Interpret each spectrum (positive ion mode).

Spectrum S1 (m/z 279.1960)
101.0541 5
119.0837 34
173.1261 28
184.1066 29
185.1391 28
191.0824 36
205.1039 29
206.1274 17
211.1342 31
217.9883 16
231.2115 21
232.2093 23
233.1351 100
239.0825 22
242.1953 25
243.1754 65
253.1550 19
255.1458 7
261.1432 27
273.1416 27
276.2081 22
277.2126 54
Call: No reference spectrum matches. No confident formula. Neutral losses: 2 H2O to 243.1754, C5H8 to 211.1342. Eluted at 249 s.

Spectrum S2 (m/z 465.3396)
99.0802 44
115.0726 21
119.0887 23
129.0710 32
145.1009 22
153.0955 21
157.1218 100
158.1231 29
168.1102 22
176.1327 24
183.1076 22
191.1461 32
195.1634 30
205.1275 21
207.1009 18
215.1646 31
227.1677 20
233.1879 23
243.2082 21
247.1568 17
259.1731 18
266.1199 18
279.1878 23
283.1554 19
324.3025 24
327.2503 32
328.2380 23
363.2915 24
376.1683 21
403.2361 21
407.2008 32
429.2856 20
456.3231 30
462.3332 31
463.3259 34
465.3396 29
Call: Ion formula probably C24H49O8+. This scan alone may not settle the call. Some main peaks are unassigned, so the spectrum may be mixed. Eluted at 324 s.

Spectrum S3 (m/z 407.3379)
89.0587 13
125.0931 4
133.0853 50
135.1172 5 C10H15+
137.0959 6 C9H13O+
151.0907 4
159.1181 4
166.1673 5
169.1861 4
177.1106 15
183.1062 5
191.1020 5
195.1244 8
196.1366 4
208.1431 6
213.2216 6 C14H29O+ (loss of C8H18O5)
224.1623 5
239.1454 36
240.1532 8
257.2544 9
258.2505 5
277.0865 5
282.1955 3
293.2567 4
312.2543 5
319.2787 4
322.2484 5
343.2080 5
346.2917 4
351.1509 3
363.3088 5 C20H43O5+ (loss of C2H4O)
365.1211 3
378.2568 4
387.1385 3
405.3361 3
407.3375 100 C22H47O6+ precursor
Call: [M+H]+ of C22H46O6; probably Laureth-5, CCCCCCCCCCCCOCCOCCOCCOCCOCCO or a near isomer. Eluted at 358 s.
Possible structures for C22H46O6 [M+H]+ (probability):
  Laureth-5, CCCCCCCCCCCCOCCOCCOCCOCCOCCO 0.43
  none of these 0.57

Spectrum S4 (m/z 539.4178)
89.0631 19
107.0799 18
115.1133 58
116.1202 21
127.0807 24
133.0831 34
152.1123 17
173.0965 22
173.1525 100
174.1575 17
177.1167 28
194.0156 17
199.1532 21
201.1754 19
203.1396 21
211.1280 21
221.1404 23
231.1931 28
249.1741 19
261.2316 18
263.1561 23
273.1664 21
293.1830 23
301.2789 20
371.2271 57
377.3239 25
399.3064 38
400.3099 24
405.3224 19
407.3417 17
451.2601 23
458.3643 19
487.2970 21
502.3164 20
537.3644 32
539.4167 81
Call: Ion formula probably C28H59O9+. This scan alone may not settle the call. Some main peaks are unassigned, so the spectrum may be mixed. Eluted at 383 s.

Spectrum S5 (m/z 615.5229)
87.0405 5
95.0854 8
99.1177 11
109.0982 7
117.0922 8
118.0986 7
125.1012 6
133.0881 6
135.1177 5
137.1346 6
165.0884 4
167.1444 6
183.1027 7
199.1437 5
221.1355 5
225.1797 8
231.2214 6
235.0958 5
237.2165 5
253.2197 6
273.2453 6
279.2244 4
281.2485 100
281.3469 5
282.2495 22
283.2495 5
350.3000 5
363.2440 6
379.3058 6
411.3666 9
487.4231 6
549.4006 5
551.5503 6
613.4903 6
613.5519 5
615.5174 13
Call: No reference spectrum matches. No confident formula. Fragments with one fitting formula: 135.1177 C10H15+, 118.0986 C4H12N3O+, 117.0922 C6H13O2+, 99.1177 C7H15+, 95.0854 C7H11+. Eluted at 576 s.

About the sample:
Source: Homo sapiens
Instrument: maXis
Study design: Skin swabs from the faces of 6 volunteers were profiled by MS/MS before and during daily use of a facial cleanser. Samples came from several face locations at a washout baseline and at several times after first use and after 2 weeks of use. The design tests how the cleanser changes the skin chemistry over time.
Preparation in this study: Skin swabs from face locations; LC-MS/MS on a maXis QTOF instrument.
Sample metadata: material: facial skin swab; time: day 14, 24 hours after use; treatment: Colgate facial cleanser
Title: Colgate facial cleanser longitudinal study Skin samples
Keywords: Facial cleanser, skin, temporal
